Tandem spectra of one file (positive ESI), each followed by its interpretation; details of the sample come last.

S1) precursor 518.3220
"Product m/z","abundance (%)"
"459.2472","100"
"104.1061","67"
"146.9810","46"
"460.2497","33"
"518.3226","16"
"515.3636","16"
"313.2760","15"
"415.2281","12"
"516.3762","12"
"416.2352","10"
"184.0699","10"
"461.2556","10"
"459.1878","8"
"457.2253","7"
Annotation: No annotation. Retention time: 6.2 min.

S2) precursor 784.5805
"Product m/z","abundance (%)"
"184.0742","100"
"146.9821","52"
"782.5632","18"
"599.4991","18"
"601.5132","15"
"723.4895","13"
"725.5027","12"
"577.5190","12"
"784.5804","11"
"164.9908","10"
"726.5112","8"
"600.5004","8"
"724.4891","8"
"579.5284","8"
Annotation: Ion C44H83NO8P+, likely [M+H]+ of C44H82NO8P; structure open. Retention time: 6.3 min.
Fragment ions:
- m/z 184.0742 C5H15NO4P+
- m/z 577.5190 C37H69O4+
- m/z 726.5112 C40H73NO8P+ loss of C4H10
- m/z 784.5804 precursor

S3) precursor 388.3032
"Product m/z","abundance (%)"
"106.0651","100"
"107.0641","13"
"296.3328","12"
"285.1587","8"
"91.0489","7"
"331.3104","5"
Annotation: Fragments with one fitting formula: 106.0651 C7H8N+. Ranked ion formulas (unconfirmed): C21H42NO5+, score 0.25. Retention time: 7.5 min.

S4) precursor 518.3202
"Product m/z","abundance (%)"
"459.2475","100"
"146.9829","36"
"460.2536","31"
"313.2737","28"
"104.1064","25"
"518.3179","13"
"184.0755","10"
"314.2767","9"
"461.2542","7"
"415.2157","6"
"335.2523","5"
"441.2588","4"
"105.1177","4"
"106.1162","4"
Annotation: A weak lead: LPC 16:0, C24H50NO7P, [M+Na]+. Retention time: 5.6 min.
Fragment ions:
- m/z 104.1064 C5H14NO+
- m/z 146.9829 C2H5NaO4P+
- m/z 184.0755 C12H10NO+
- m/z 313.2737 C19H37O3+
- m/z 459.2475 C21H41NaO7P+ loss of C3H9N
- m/z 518.3179 precursor

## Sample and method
Source: Mus musculus
MS platform: impact
Study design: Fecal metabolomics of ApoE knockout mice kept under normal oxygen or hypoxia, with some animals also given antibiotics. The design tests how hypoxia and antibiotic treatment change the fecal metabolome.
Genotype: ApoE knockout
Material: feces
Dataset: ApoE-Knockout Mice Hypoxia Antibiotics
Keywords: Fecal, Mouse, Hypoxia
